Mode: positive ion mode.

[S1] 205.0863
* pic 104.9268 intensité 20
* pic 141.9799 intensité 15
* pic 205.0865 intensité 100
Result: Best ion formula, uncertain: C12H13O3+. A better scan would help confirm this. Retention time: 1612 s.

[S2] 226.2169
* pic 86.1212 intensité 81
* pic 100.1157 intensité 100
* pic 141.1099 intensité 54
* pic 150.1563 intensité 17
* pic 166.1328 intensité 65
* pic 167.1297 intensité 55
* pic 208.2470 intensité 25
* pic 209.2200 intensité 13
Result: Best ion formula, uncertain: C14H28NO+. A better scan would help confirm this. Much of the strong signal is not assigned to this ion. Retention time: 1616 s.

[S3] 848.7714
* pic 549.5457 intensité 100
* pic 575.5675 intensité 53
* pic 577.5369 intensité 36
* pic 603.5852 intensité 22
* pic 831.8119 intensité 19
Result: Ion formula C53H102NO6+; adduct and structure open. A better scan would help confirm this. Retention time: 1651 s.

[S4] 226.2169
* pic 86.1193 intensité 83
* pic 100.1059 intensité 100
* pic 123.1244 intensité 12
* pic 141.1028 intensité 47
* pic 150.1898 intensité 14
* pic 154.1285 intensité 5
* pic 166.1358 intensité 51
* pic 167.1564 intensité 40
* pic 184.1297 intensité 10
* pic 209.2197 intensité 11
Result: Best ion formula, uncertain: C14H28NO+. A better scan would help confirm this. Much of the strong signal is not assigned to this ion. Retention time: 1640 s.

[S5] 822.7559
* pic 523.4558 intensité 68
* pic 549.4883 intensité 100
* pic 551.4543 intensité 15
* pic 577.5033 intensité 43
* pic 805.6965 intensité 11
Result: Best ion formula, uncertain: C51H100NO6+. Retention time: 1651 s.

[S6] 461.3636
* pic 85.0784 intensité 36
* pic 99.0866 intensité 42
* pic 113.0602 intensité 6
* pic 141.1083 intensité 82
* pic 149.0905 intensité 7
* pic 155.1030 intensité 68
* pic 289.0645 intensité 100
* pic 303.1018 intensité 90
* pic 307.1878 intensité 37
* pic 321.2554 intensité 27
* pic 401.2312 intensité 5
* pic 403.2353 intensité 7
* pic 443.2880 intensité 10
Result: Best ion formula, uncertain: C29H49O4+. A better scan would help confirm this. Much of the strong signal is not assigned to this ion. Retention time: 1614 s.

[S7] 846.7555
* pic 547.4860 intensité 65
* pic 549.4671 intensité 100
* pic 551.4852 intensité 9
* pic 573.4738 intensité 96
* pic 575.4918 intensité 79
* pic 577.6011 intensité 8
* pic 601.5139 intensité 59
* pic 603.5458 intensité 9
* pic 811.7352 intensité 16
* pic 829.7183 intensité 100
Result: Ion formula C53H100NO6+; adduct and structure open. Retention time: 1631 s.

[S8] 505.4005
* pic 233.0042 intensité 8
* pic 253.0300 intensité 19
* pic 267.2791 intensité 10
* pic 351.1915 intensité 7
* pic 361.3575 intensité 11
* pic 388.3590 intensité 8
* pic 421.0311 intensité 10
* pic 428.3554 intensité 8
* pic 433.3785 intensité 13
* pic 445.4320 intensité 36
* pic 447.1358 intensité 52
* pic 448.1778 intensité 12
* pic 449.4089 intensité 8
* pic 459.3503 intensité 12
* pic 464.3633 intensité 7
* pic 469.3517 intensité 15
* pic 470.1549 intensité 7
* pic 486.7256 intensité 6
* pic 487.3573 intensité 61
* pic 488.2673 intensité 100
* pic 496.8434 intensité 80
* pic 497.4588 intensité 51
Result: Best ion formula, uncertain: C30H53N2O4+. A better scan would help confirm this. Retention time: 1668 s.

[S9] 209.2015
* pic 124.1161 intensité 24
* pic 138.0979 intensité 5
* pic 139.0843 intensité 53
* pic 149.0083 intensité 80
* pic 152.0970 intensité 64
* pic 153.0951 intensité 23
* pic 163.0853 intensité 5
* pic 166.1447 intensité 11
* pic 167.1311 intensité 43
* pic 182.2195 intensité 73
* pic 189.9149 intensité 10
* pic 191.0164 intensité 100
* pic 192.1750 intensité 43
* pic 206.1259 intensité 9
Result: Ion formula C13H25N2+; adduct and structure open. A better scan would help confirm this. Retention time: 1674 s.

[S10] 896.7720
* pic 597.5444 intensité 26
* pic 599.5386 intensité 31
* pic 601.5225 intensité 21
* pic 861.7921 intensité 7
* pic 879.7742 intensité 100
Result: Ion formula C57H102NO6+; adduct and structure open. Retention time: 1605 s.

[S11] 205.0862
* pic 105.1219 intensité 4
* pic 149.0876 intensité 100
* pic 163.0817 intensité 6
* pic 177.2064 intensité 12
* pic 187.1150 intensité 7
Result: Best ion formula, uncertain: C12H13O3+. Much of the strong signal is not assigned to this ion. Retention time: 1659 s.

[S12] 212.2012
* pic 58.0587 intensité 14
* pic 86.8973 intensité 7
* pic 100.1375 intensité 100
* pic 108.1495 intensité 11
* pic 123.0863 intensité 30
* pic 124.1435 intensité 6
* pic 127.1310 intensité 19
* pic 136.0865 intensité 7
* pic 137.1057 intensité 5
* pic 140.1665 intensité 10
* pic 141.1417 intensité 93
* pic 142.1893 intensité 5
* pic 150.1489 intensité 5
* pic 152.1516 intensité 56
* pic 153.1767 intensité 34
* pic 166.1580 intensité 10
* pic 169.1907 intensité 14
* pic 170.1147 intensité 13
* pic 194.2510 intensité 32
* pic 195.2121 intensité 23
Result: Best ion formula, uncertain: C13H26NO+. Much of the strong signal is not assigned to this ion. Retention time: 1604 s.

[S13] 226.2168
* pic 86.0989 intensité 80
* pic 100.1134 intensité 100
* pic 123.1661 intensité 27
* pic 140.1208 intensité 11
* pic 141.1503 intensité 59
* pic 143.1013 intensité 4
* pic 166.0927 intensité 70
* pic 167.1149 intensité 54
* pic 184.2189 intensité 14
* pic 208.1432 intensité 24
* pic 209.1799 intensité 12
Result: Best ion formula, uncertain: C14H28NO+. A better scan would help confirm this. Retention time: 1671 s.

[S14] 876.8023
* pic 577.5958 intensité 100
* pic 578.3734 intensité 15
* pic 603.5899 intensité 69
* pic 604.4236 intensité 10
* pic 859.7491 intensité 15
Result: Best ion formula, uncertain: C55H106NO6+. A better scan would help confirm this. Retention time: 1677 s.

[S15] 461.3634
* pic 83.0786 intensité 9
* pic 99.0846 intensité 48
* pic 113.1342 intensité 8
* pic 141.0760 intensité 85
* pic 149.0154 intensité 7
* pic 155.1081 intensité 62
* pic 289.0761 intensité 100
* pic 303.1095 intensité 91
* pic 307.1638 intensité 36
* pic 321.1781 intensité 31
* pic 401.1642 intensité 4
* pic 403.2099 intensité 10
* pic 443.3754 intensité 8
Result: Best ion formula, uncertain: C29H49O4+. Another ion of the same compound would help confirm this. Much of the strong signal is not assigned to this ion. Retention time: 1646 s.

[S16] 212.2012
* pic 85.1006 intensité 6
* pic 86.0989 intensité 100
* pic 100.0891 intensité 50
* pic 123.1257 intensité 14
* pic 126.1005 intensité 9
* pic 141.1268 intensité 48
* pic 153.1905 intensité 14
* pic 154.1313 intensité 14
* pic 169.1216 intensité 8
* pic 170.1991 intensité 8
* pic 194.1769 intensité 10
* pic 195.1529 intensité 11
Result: Best ion formula, uncertain: C13H26NO+. Much of the strong signal is not assigned to this ion. Retention time: 1673 s.

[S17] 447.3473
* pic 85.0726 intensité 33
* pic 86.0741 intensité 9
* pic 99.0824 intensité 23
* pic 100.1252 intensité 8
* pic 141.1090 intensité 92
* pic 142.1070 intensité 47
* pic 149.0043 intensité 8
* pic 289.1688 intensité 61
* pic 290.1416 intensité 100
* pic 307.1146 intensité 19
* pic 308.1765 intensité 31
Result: Best ion formula, uncertain: C28H47O4+. A better scan would help confirm this. Much of the strong signal is not assigned to this ion. Retention time: 1629 s.

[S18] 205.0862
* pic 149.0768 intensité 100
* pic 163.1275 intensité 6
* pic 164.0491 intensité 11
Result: Ion formula C12H13O3+; adduct and structure open. A better scan would help confirm this. Much of the strong signal is not assigned to this ion. Retention time: 1638 s.

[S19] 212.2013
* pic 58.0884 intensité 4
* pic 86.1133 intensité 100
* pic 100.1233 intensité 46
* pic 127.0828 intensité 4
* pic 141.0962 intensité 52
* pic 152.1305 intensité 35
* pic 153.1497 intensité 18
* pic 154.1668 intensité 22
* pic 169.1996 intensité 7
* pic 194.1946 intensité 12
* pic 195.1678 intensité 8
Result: Best ion formula, uncertain: C13H26NO+. Much of the strong signal is not assigned to this ion. Retention time: 1641 s.

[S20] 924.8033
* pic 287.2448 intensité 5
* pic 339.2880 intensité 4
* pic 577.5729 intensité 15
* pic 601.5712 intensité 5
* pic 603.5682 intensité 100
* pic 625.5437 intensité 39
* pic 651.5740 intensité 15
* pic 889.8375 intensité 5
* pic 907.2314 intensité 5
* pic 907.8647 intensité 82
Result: Best ion formula, uncertain: C59H106NO6+. Retention time: 1648 s.

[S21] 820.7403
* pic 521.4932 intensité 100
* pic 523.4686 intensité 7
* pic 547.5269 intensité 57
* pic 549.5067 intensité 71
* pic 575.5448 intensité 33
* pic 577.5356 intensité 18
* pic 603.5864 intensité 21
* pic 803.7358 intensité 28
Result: Best ion formula, uncertain: C51H98NO6+. Retention time: 1622 s.

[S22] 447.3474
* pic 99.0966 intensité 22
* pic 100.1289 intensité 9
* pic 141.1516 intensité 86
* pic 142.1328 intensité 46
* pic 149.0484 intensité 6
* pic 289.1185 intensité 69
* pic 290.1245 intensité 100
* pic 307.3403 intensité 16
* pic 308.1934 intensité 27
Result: Best ion formula, uncertain: C28H47O4+. A better scan would help confirm this. Much of the strong signal is not assigned to this ion. Retention time: 1678 s.

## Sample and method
Instrument: LTQ Velos ETD
Method: LC-MS/MS lipidomics, positive mode
Run type: pooled QC
Data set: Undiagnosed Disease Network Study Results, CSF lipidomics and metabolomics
